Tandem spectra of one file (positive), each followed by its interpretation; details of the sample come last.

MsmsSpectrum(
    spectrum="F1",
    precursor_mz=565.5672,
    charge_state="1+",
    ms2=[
    (81.070, 59, "C6H9+"),
    (83.086, 58, "C6H11+"),
    (91.890, 41),
    (95.086, 41, "C7H11+"),
    (281.295, 389, "C18H37N2+"),
    (282.279, 1000, "C18H36NO+"),
    (283.283, 212),
    (299.306, 225, "C18H39N2O+"),
    (309.326, 333, "C20H41N2+"),
    (310.311, 910, "C20H40NO+"),
    (311.314, 207),
    (327.338, 212, "C20H43N2O+")
]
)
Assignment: Likely N-[2-(hexadecanoylamino)ethyl]octadecanamide, CCCCCCCCCCCCCCCCCC(=O)NCCNC(=O)CCCCCCCCCCCCCCC or a close isomer (C36H72N2O2, [M+H]+). Retention time: 7.7 min.
Ranked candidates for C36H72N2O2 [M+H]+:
  N-[2-(hexadecanoylamino)ethyl]octadecanamide, CCCCCCCCCCCCCCCCCC(=O)NCCNC(=O)CCCCCCCCCCCCCCC (72%)
  something else (28%)

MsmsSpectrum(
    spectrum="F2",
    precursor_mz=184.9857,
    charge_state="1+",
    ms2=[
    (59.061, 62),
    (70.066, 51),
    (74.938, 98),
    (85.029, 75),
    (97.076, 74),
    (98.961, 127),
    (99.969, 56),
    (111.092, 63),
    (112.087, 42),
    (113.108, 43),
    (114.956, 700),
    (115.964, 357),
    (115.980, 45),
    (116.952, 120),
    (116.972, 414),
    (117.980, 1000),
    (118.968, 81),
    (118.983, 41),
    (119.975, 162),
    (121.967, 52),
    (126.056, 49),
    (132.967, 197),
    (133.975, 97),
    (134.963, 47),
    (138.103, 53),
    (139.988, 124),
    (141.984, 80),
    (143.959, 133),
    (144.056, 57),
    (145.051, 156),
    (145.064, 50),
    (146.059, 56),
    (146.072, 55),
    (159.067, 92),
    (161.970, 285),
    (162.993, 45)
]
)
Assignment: Reads as inorganic or metal-containing ion. This scan alone may not settle the call. Retention time: 7.7 min.

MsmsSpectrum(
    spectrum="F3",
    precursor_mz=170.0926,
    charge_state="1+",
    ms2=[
    (56.050, 277, "C3H6N+ (C4H6N2O2 lost)"),
    (58.066, 187, "C3H8N+ (C4H4N2O2 lost)"),
    (59.061, 672, "C2H7N2+ (C5H5NO2 lost)"),
    (70.066, 203, "C4H8N+ (C3H4N2O2 lost)"),
    (72.045, 177, "C3H6NO+ (C4H6N2O lost)"),
    (72.081, 240, "C4H10N+ (C3H2N2O2 lost)"),
    (81.045, 141, "C4H5N2+ (C3H7NO2 lost)"),
    (83.061, 573, "C4H7N2+ (C3H5NO2 lost)"),
    (84.045, 163, "C4H6NO+ (C3H6N2O lost)"),
    (84.081, 257, "C5H10N+ (C2H2N2O2 lost)"),
    (85.076, 120, "C4H9N2+ (C3H3NO2 lost)"),
    (86.060, 110, "C4H8NO+ (C3H4N2O lost)"),
    (89.071, 304, "C3H9N2O+ (C4H3NO lost)"),
    (91.889, 121),
    (97.076, 180, "C5H9N2+ (C2H3NO2 lost)"),
    (98.072, 158, "C4H8N3+ (C3H4O2 lost)"),
    (99.092, 194, "C5H11N2+ (C2HNO2 lost)"),
    (100.087, 143, "C4H10N3+ (C3H2O2 lost)"),
    (100.112, 353),
    (109.065, 163),
    (111.056, 118, "C5H7N2O+ (C2H5NO lost)"),
    (111.092, 1000, "C6H11N2+ (CHNO2 lost)"),
    (112.087, 197, "C5H10N3+ (C2H2O2 lost)"),
    (112.095, 148),
    (113.108, 255),
    (114.103, 114, "C5H12N3+ (C2O2 lost)"),
    (123.081, 134),
    (124.087, 866, "C6H10N3+ (CH2O2 lost)"),
    (125.071, 251, "C6H9N2O+ (CH3NO lost)"),
    (125.108, 113),
    (126.103, 165, "C6H12N3+ (CO2 lost)"),
    (128.119, 113),
    (130.040, 129),
    (152.119, 243),
    (154.134, 365),
    (170.093, 138, "C7H12N3O2+ precursor")
]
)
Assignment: Likely formula C7H11N3O2 ([M+H]+, ion C7H12N3O2+). Retention time: 7.7 min.
Ranked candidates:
  1-Methyl-L-histidine, Cn1cnc(CC(N)C(=O)O)c1 as [M+H]+ (6%)
  3-methylhistidine, C[n+]1c[nH]cc1CC(N)C(=O)O as [M+H]+ (6%)
  2-(1H-imidazol-5-ylmethylamino)propanoic acid, CC(NCc1cnc[nH]1)C(=O)O as [M+H]+ (4%)
  something else (84%)

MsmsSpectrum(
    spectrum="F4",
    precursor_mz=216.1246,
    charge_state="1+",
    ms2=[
    (81.045, 232, "C4H5N2+ (C7H9N3 lost)"),
    (83.060, 101, "C4H7N2+ (C7H7N3 lost)"),
    (92.037, 80),
    (93.045, 119, "C5H5N2+ (C6H9N3 lost)"),
    (95.060, 133, "C5H7N2+ (C6H7N3 lost)"),
    (97.076, 246, "C5H9N2+ (C6H5N3 lost)"),
    (98.071, 84, "C4H8N3+ (C7H6N2 lost)"),
    (107.061, 216, "C6H7N2+ (C5H7N3 lost)"),
    (108.056, 88, "C5H6N3+ (C6H8N2 lost)"),
    (109.076, 83, "C6H9N2+ (C5H5N3 lost)"),
    (110.071, 185, "C5H8N3+ (C6H6N2 lost)"),
    (120.056, 103, "C6H6N3+ (C5H8N2 lost)"),
    (122.072, 203, "C6H8N3+ (C5H6N2 lost)"),
    (124.087, 102, "C6H10N3+ (C5H4N2 lost)"),
    (133.064, 157, "C7H7N3+•"),
    (134.072, 870, "C7H8N3+ (C4H6N2 lost)"),
    (135.067, 231, "C6H7N4+ (C5H7N lost)"),
    (135.079, 206, "C7H9N3+•"),
    (136.087, 141, "C7H10N3+ (C4H4N2 lost)"),
    (148.087, 235, "C8H10N3+ (C3H4N2 lost)"),
    (149.082, 87, "C7H9N4+ (C4H5N lost)"),
    (150.103, 120, "C8H12N3+ (C3H2N2 lost)"),
    (159.067, 93, "C8H7N4+ (C3H7N lost)"),
    (161.082, 111, "C8H9N4+ (C3H5N lost)"),
    (163.098, 87, "C8H11N4+ (C3H3N lost)"),
    (173.082, 493, "C9H9N4+ (C2H5N lost)"),
    (174.078, 126, "C8H8N5+ (C3H6 lost)"),
    (174.091, 762, "C9H10N4+•"),
    (175.098, 1000, "C9H11N4+ (C2H3N lost)"),
    (176.094, 291, "C8H10N5+ (C3H4 lost)"),
    (176.106, 245, "C9H12N4+•"),
    (187.098, 101, "C10H11N4+ (CH3N lost)"),
    (188.106, 93),
    (200.093, 212, "C10H10N5+ (CH4 lost)"),
    (200.106, 225, "C11H12N4+•"),
    (216.125, 731, "C11H14N5+ precursor")
]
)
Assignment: Composition C11H14N5+; not identified further. This scan alone may not settle the call. Retention time: 7.8 min.

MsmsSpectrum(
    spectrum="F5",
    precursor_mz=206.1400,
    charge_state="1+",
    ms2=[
    (68.050, 83, "C4H6N+ (C6H10N4 lost)"),
    (70.065, 111, "C4H8N+ (C6H8N4 lost)"),
    (73.065, 425),
    (81.045, 94, "C4H5N2+ (C6H11N3 lost)"),
    (91.888, 149),
    (95.060, 288, "C5H7N2+ (C5H9N3 lost)"),
    (97.076, 160, "C5H9N2+ (C5H7N3 lost)"),
    (98.071, 165, "C4H8N3+ (C6H8N2 lost)"),
    (109.076, 158, "C6H9N2+ (C4H7N3 lost)"),
    (109.101, 84),
    (110.071, 162, "C5H8N3+ (C5H8N2 lost)"),
    (111.092, 141, "C6H11N2+ (C4H5N3 lost)"),
    (112.087, 219, "C5H10N3+ (C5H6N2 lost)"),
    (115.964, 82),
    (120.056, 81, "C6H6N3+ (C4H10N2 lost)"),
    (122.071, 208, "C6H8N3+ (C4H8N2 lost)"),
    (123.092, 181, "C7H11N2+ (C3H5N3 lost)"),
    (124.087, 323, "C6H10N3+ (C4H6N2 lost)"),
    (136.087, 158, "C7H10N3+ (C3H6N2 lost)"),
    (137.083, 1000, "C6H9N4+ (C4H7N lost)"),
    (138.103, 98, "C7H12N3+ (C3H4N2 lost)"),
    (148.087, 329, "C8H10N3+ (C2H6N2 lost)"),
    (150.103, 149, "C8H12N3+ (C2H4N2 lost)"),
    (151.098, 102, "C7H11N4+ (C3H5N lost)"),
    (161.082, 207, "C8H9N4+ (C2H7N lost)"),
    (163.098, 253, "C8H11N4+ (C2H5N lost)"),
    (164.093, 343, "C7H10N5+ (C3H6 lost)"),
    (164.119, 135, "C9H14N3+ (CH2N2 lost)"),
    (165.077, 151),
    (165.114, 480, "C8H13N4+ (C2H3N lost)"),
    (166.098, 80),
    (166.109, 84, "C7H12N5+ (C3H4 lost)"),
    (179.093, 397),
    (188.106, 92),
    (189.114, 174, "C10H13N4+ (NH3 lost)"),
    (206.140, 451, "C10H16N5+ precursor")
]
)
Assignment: Ion formula probably C10H16N5+. Retention time: 7.7 min.

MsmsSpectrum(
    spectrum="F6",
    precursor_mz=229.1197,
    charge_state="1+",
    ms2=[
    (83.061, 48, "C4H7N2+ (C7H6N4 lost)"),
    (97.076, 46, "C5H9N2+ (C6H4N4 lost)"),
    (106.040, 236, "C5H4N3+ (C6H9N3 lost)"),
    (110.071, 55, "C5H8N3+ (C6H5N3 lost)"),
    (120.056, 62, "C6H6N3+ (C5H7N3 lost)"),
    (122.072, 46, "C6H8N3+ (C5H5N3 lost)"),
    (124.051, 58),
    (137.097, 41),
    (146.072, 51, "C8H8N3+ (C3H5N3 lost)"),
    (147.067, 617, "C7H7N4+ (C4H6N2 lost)"),
    (147.079, 159, "C8H9N3+•"),
    (148.070, 49),
    (148.087, 67, "C8H10N3+ (C3H3N3 lost)"),
    (149.082, 106, "C7H9N4+ (C4H4N2 lost)"),
    (160.087, 45, "C9H10N3+ (C2H3N3 lost)"),
    (161.082, 83, "C8H9N4+ (C3H4N2 lost)"),
    (187.098, 380, "C10H11N4+ (CH2N2 lost)"),
    (188.094, 246, "C9H10N5+ (C2H3N lost)"),
    (188.106, 1000, "C10H12N4+•"),
    (189.110, 109),
    (195.138, 61),
    (212.066, 65),
    (229.120, 157, "C11H13N6+ precursor")
]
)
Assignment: Ion formula probably C11H13N6+. The call may need more than this one scan. Retention time: 7.8 min.

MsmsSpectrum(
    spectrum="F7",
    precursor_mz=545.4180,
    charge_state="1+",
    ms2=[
    (51.066, 41),
    (74.989, 64),
    (84.017, 61),
    (85.021, 45),
    (85.076, 70),
    (91.888, 185),
    (106.021, 55),
    (113.861, 56),
    (116.052, 55),
    (139.864, 53),
    (165.175, 57),
    (213.874, 56),
    (226.020, 57),
    (247.167, 636, "C14H24NaO2+"),
    (248.171, 80),
    (265.177, 187, "C14H26NaO3+"),
    (279.714, 57),
    (294.947, 64),
    (303.229, 129, "C18H32NaO2+"),
    (309.008, 63),
    (321.240, 1000, "C18H34NaO3+"),
    (322.244, 264),
    (341.107, 61),
    (449.026, 78)
]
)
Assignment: Likely formula C32H58O5 ([M+Na]+, ion C32H58NaO5+). This ion alone may not settle the call. Retention time: 7.6 min.

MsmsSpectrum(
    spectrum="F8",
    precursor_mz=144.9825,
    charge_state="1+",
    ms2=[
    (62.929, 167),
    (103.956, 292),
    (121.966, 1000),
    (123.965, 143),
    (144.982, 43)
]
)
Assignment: Reads as inorganic or metal-containing ion. Retention time: 7.4 min.

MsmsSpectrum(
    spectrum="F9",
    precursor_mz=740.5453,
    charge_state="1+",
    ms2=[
    (57.070, 62, "C4H9+"),
    (69.034, 98, "C4H5O+"),
    (81.070, 61, "C6H9+"),
    (91.054, 122, "C7H7+"),
    (91.888, 52),
    (133.102, 1000, "C10H13+"),
    (134.105, 86),
    (147.081, 42, "C10H11O+"),
    (153.091, 135, "C9H13O2+"),
    (171.102, 45, "C9H15O3+"),
    (184.074, 51)
]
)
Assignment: Ion formula probably C45H74NO7+. Retention time: 7.7 min.
Ranked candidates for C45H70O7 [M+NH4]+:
  CCCCCCCCCCCCCCCC(=O)OCC(O)C1OC(c2ccc(CCC)cc2)OC2C(CCC)OC(c3ccc(CCC)cc3)OC12 (in silico) (12%)
  CCCCCCCCCCCCCCCC(=O)OC(CO)C1OC(c2ccc(CCC)cc2)OC2C(CCC)OC(c3ccc(CCC)cc3)OC12 (in silico) (3%)
  something else (85%)

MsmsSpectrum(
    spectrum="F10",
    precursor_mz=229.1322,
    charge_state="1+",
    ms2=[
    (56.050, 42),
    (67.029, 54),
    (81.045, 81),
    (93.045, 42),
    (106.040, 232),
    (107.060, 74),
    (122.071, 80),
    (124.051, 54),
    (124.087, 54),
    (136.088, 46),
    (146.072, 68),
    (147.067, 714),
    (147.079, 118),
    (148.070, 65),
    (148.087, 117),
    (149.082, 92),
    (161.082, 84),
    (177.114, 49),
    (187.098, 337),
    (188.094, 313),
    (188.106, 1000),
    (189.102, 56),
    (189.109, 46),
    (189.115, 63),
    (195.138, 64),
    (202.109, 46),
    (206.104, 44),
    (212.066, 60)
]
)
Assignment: By mass alone: 107.060 C6H7N2+, 81.045 C4H5N2+, 67.029 C3H3N2+. Retention time: 7.8 min.

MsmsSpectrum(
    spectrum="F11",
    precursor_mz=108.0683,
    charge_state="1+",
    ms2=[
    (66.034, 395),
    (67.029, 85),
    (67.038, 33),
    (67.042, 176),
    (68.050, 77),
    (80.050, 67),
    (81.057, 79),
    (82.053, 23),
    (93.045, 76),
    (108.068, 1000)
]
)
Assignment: Mass differences fit HCN to 81.057. By mass alone: 93.045 C5H5N2+, 80.050 C5H6N+, 68.050 C4H6N+, 67.029 C3H3N2+, 66.034 C4H4N+. Retention time: 7.8 min.

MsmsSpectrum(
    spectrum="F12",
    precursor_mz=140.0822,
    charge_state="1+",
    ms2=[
    (56.050, 89, "C3H6N+ (C3H4N2O lost)"),
    (57.045, 42, "C2H5N2+ (C4H5NO lost)"),
    (58.029, 75, "C2H4NO+ (C4H6N2 lost)"),
    (58.066, 49, "C3H8N+ (C3H2N2O lost)"),
    (59.061, 47, "C2H7N2+ (C4H3NO lost)"),
    (70.065, 57, "C4H8N+ (C2H2N2O lost)"),
    (71.061, 92, "C3H7N2+ (C3H3NO lost)"),
    (81.045, 65, "C4H5N2+ (C2H5NO lost)"),
    (82.065, 82, "C5H8N+ (CH2N2O lost)"),
    (83.060, 45, "C4H7N2+ (C2H3NO lost)"),
    (95.060, 233, "C5H7N2+ (CH3NO lost)"),
    (96.081, 41),
    (97.076, 116, "C5H9N2+ (HNCO lost)"),
    (98.071, 1000, "C4H8N3+ (C2H2O lost)"),
    (99.055, 141, "C4H7N2O+ (C2H3N lost)"),
    (99.075, 43),
    (99.092, 81),
    (100.051, 126, "C3H6N3O+ (C3H4 lost)"),
    (108.068, 43),
    (112.087, 41, "C5H10N3+ (CO lost)"),
    (116.972, 109),
    (122.072, 522, "C6H8N3+ (H2O lost)"),
    (123.075, 45),
    (123.092, 125),
    (140.082, 285, "C6H10N3O+ precursor")
]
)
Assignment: Likely formula C6H9N3O ([M+H]+, ion C6H10N3O+). Retention time: 7.8 min.

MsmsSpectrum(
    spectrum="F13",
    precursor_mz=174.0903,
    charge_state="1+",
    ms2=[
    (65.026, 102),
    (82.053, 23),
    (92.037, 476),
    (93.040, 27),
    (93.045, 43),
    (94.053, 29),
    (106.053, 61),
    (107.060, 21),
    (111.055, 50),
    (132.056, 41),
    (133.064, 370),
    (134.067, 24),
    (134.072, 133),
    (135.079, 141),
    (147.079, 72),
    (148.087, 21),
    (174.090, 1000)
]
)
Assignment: Mass differences fit HCN to 147.079. By mass alone: 134.072 C7H8N3+, 132.056 C7H6N3+. Retention time: 7.7 min.

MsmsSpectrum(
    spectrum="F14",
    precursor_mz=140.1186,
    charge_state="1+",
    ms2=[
    (56.050, 104, "C3H6N+ (C4H8N2 lost)"),
    (57.045, 42, "C2H5N2+ (C5H9N lost)"),
    (58.029, 99),
    (58.066, 86, "C3H8N+ (C4H6N2 lost)"),
    (59.061, 55, "C2H7N2+ (C5H7N lost)"),
    (68.050, 42, "C4H6N+ (C3H8N2 lost)"),
    (70.065, 74, "C4H8N+ (C3H6N2 lost)"),
    (71.061, 79, "C3H7N2+ (C4H7N lost)"),
    (81.045, 75, "C4H5N2+ (C3H9N lost)"),
    (82.065, 89, "C5H8N+ (C2H6N2 lost)"),
    (83.061, 44, "C4H7N2+ (C3H7N lost)"),
    (95.060, 269, "C5H7N2+ (C2H7N lost)"),
    (96.081, 48, "C6H10N+ (CH4N2 lost)"),
    (97.076, 161, "C5H9N2+ (C2H5N lost)"),
    (98.071, 1000, "C4H8N3+ (C3H6 lost)"),
    (98.096, 42, "C6H12N+ (CH2N2 lost)"),
    (99.055, 125),
    (99.075, 51),
    (99.092, 114, "C5H11N2+ (C2H3N lost)"),
    (100.051, 117),
    (111.092, 46, "C6H11N2+ (CH3N lost)"),
    (112.087, 45, "C5H10N3+ (C2H4 lost)"),
    (116.972, 94),
    (122.071, 505),
    (123.092, 182, "C7H11N2+ (NH3 lost)"),
    (140.119, 333, "C7H14N3+ precursor")
]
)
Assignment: Likely formula C7H13N3 ([M+H]+, ion C7H14N3+). Retention time: 7.8 min.

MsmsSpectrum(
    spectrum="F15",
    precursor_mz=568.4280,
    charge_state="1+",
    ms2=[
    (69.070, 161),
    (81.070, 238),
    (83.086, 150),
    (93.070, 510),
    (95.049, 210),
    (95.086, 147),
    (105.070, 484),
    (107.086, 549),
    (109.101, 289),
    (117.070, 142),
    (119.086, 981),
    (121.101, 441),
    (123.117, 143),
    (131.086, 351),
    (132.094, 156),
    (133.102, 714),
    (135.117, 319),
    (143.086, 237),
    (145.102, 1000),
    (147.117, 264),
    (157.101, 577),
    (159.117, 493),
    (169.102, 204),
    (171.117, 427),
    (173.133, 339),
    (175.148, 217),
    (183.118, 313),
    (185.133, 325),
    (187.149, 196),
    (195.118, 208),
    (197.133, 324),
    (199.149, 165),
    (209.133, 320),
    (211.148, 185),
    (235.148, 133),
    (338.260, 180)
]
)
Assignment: By mass alone: 173.133 C13H17+, 171.117 C13H15+, 169.102 C13H13+, 159.117 C12H15+, 157.101 C12H13+, 147.117 C11H15+, 145.102 C11H13+, 143.086 C11H11+, 135.117 C10H15+, 133.102 C10H13+, 131.086 C10H11+, 123.117 C9H15+, 121.101 C9H13+, 119.086 C9H11+, 117.070 C9H9+, 109.101 C8H13+, 107.086 C8H11+, 105.070 C8H9+, 95.086 C7H11+, 95.049 C6H7O+, 93.070 C7H9+, 83.086 C6H11+, 81.070 C6H9+, 69.070 C5H9+. Formula candidates: C36H59NO2P+ 0.18. Retention time: 7.4 min.

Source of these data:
Organism or sample type: Homo sapiens
MS platform: Q Exactive
Study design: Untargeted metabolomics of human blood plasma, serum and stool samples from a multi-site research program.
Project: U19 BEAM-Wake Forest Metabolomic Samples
